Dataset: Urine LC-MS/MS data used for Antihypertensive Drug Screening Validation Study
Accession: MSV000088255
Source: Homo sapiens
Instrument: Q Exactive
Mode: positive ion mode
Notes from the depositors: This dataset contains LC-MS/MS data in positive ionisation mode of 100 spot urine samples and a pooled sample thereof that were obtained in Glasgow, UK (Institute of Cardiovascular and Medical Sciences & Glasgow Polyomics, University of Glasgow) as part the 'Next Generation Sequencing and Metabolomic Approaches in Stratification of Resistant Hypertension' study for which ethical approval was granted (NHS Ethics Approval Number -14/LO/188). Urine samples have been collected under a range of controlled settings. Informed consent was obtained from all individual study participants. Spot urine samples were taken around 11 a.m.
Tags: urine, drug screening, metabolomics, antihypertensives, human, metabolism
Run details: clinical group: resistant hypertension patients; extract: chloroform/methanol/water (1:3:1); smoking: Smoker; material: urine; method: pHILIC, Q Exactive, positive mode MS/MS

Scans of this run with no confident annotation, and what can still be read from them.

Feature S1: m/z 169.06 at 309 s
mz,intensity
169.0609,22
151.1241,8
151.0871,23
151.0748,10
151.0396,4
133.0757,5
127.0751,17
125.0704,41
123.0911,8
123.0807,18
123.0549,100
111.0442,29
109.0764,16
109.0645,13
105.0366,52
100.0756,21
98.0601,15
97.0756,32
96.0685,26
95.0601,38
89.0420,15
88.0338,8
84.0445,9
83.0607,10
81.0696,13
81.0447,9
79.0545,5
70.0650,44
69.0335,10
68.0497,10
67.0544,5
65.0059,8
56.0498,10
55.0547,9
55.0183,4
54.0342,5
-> By mass alone: 123.0549 C6H7N2O+, 111.0442 C6H7O2+, 109.0764 C6H9N2+, 100.0756 C5H10NO+, 98.0601 C5H8NO+, 97.0756 C5H9N2+, 95.0601 C5H7N2+, 84.0445 C4H6NO+, 83.0607 C4H7N2+, 81.0447 C4H5N2+, 70.0650 C4H8N+, 69.0335 C4H5O+, 68.0497 C4H6N+, 56.0498 C3H6N+, 55.0547 C4H7+, 54.0342 C3H4N+. Often a marker: 70.0650 (proline immonium); isomers are possible.

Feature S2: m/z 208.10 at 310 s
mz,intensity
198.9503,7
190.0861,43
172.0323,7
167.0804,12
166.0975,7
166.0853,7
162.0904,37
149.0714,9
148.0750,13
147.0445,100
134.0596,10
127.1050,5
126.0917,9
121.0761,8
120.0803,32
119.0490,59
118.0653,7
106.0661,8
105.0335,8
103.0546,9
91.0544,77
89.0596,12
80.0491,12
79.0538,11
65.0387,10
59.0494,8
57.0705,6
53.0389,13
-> By mass alone: 89.0596 C4H9O2+, 59.0494 C3H7O+.

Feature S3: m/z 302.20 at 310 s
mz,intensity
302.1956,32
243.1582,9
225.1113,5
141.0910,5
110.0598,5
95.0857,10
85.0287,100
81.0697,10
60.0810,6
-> By mass alone: 95.0857 C7H11+, 85.0287 C4H5O2+, 81.0697 C6H9+, 60.0810 C3H10N+. Often a marker: 85.0287 (the acylcarnitine marker); isomers are possible.

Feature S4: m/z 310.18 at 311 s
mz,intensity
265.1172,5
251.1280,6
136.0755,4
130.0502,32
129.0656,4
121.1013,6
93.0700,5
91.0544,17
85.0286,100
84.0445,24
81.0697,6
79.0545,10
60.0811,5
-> By mass alone: 121.1013 C9H13+, 91.0544 C7H7+, 85.0286 C4H5O2+, 84.0445 C4H6NO+, 81.0697 C6H9+, 79.0545 C6H7+, 60.0811 C3H10N+. Often a marker: 91.0544 (benzyl or tropylium), 85.0286 (the acylcarnitine marker), 84.0445 (glutamate or glutamine fragment); isomers are possible.

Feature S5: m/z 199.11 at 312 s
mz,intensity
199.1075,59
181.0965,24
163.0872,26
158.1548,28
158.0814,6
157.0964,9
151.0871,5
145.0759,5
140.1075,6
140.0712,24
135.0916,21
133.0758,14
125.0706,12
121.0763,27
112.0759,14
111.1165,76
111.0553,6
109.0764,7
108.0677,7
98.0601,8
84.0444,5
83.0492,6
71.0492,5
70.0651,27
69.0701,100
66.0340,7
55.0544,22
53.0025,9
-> By mass alone: 145.0759 C9H9N2+, 140.1075 C8H14NO+, 133.0758 C8H9N2+, 121.0763 C7H9N2+, 111.1165 C8H15+, 109.0764 C6H9N2+, 83.0492 C5H7O+, 69.0701 C5H9+, 55.0544 C4H7+.

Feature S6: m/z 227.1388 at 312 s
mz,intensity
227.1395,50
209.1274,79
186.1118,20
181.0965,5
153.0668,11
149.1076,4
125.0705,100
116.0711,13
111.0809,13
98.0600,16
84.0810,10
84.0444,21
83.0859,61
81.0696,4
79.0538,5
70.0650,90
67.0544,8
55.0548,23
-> By mass alone: 116.0711 C5H10NO2+, 111.0809 C7H11O+, 98.0600 C5H8NO+, 84.0810 C5H10N+, 84.0444 C4H6NO+, 83.0859 C6H11+, 70.0650 C4H8N+, 67.0544 C5H7+. Often a marker: 84.0444 (glutamate or glutamine fragment), 70.0650 (proline immonium); isomers are possible.

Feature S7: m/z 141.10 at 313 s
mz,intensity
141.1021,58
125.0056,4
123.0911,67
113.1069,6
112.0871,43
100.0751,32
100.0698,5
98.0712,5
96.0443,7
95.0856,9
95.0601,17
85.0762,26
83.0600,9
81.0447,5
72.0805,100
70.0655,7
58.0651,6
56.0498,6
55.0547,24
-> By mass alone: 113.1069 C6H13N2+, 112.0871 C5H10N3+, 95.0601 C5H7N2+, 85.0762 C4H9N2+, 83.0600 C4H7N2+, 81.0447 C4H5N2+, 72.0805 C4H10N+, 58.0651 C3H8N+.

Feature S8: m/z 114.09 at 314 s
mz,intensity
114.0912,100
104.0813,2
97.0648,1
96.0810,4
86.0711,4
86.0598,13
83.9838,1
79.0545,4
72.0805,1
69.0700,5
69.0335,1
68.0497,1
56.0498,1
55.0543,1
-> By mass alone: 97.0648 C6H9O+, 96.0810 C6H10N+, 86.0711 C3H8N3+, 86.0598 C4H8NO+, 72.0805 C4H10N+, 69.0700 C5H9+, 69.0335 C4H5O+, 68.0497 C4H6N+, 56.0498 C3H6N+, 55.0543 C4H7+.

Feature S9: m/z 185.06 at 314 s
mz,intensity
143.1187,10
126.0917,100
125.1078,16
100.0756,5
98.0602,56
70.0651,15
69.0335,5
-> By mass alone: 70.0651 C4H8N+. Often a marker: 70.0651 (proline immonium); isomers are possible.

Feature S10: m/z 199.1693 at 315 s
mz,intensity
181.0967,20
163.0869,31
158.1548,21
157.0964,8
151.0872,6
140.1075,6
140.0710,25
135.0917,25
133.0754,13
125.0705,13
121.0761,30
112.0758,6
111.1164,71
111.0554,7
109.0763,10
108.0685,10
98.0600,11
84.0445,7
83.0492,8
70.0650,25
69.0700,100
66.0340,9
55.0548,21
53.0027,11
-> By mass alone: 111.1164 C8H15+, 83.0492 C5H7O+, 69.0700 C5H9+.

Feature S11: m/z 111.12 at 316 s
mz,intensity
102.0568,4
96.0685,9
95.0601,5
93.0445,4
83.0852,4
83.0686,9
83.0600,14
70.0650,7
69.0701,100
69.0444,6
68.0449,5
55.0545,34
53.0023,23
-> Unknown.

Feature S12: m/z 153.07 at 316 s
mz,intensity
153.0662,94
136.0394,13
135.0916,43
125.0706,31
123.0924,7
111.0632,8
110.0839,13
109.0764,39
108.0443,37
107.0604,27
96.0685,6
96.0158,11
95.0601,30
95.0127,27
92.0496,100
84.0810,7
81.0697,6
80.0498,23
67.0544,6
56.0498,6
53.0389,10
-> Unknown.

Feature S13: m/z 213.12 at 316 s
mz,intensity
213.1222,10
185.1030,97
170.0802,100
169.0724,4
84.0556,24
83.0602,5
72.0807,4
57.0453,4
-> No annotation.

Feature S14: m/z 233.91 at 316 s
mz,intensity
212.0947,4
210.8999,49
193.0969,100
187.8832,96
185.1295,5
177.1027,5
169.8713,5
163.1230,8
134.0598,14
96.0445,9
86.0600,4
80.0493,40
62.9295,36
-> Likely inorganic or metal-containing ion. A better scan would help confirm this.

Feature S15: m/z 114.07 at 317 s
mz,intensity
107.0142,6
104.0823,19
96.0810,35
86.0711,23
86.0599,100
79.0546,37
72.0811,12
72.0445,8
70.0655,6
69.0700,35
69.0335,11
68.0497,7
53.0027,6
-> Unknown.

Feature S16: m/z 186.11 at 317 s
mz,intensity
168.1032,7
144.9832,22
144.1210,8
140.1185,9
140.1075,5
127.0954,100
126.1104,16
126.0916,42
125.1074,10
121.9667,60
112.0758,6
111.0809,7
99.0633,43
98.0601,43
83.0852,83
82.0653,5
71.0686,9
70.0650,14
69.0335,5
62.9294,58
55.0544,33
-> By mass alone: 140.1185 C7H14N3+, 112.0758 C6H10NO+.
